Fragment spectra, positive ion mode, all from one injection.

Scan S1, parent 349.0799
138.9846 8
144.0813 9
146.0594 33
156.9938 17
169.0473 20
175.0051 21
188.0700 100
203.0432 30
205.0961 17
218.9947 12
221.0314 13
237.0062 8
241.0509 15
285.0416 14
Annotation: Low-mass fragments fit 144.0813 C10H10N+. Retention time: 50 s.

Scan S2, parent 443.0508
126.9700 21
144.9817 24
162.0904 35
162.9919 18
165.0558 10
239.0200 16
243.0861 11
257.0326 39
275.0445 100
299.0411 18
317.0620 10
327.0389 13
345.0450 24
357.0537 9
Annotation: No annotation. Retention time: 75 s.

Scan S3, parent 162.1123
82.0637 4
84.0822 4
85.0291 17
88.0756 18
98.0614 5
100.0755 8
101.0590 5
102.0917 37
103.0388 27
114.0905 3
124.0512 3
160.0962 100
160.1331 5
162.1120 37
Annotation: Composition C7H16NO3+; not identified further. This scan alone may not settle the call. Retention time: 20 s.
Peak formulas, by exact mass: 85.0291 = C4H5O2+ loss of C3H11NO; 88.0756 = C4H10NO+ loss of C3H6O2; 100.0755 = C5H10NO+ loss of C2H6O2; 101.0590 = C5H9O2+ loss of C2H7NO; 102.0917 = C5H12NO+ loss of C2H4O2; 103.0388 = C4H7O3+ loss of C3H9N; 162.1120 = C7H16NO3+ precursor

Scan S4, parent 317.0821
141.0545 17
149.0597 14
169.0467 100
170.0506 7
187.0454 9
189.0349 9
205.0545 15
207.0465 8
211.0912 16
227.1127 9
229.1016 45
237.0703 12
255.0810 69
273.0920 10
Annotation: Neutral losses: CO2 to 273.0920. Low-mass fragments fit 141.0545 C7H9O3+. Retention time: 48 s.

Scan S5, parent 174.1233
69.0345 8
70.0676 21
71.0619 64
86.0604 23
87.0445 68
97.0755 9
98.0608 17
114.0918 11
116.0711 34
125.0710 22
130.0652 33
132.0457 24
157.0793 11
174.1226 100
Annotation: C7H16N3O2+; most likely C7H15N3O2 as [M+H]+. No structure assigned. Likely class: Carboxylic acids and derivatives. This scan alone may not settle the call. Retention time: 23 s.
Peak formulas, by exact mass: 69.0345 = C4H5O+ loss of C3H11N3O; 86.0604 = C4H8NO+ loss of C3H8N2O; 87.0445 = C4H7O2+ loss of C3H9N3; 97.0755 = C5H9N2+ loss of C2H7NO2; 98.0608 = C5H8NO+ loss of C2H8N2O; 114.0918 = C6H12NO+ loss of CH4N2O; 116.0711 = C5H10NO2+ loss of C2H6N2; 125.0710 = C6H9N2O+ loss of CH7NO; 174.1226 = C7H16N3O2+ precursor

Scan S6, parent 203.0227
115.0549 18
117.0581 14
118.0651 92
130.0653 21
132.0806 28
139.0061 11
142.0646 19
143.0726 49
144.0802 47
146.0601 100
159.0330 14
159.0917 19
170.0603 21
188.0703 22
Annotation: Neutral losses: CO2 to 159.0330, CH2O2 + H2O to 139.0061. Retention time: 44 s.

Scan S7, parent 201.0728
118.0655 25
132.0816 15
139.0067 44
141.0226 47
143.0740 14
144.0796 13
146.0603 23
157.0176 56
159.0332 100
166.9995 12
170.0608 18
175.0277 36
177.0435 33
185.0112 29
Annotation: Not annotated. Retention time: 50 s.

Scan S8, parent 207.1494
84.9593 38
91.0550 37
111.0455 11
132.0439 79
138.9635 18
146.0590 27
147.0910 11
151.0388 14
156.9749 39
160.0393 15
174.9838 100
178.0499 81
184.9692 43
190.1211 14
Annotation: Tentative composition C12H19N2O+. The call may need more than this one scan. Some main peaks are unassigned, so the spectrum may be mixed. Retention time: 71 s.

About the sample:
Species: Homo sapiens
Acquired on: impact
Clinical group: non-type 1 diabetes
Method: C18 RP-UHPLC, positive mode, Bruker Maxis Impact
Material: Urine
Study: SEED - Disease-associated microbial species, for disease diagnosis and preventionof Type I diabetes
Tags: SEED Grants, GNPS, Metabolomics, Type 1 Diabetes
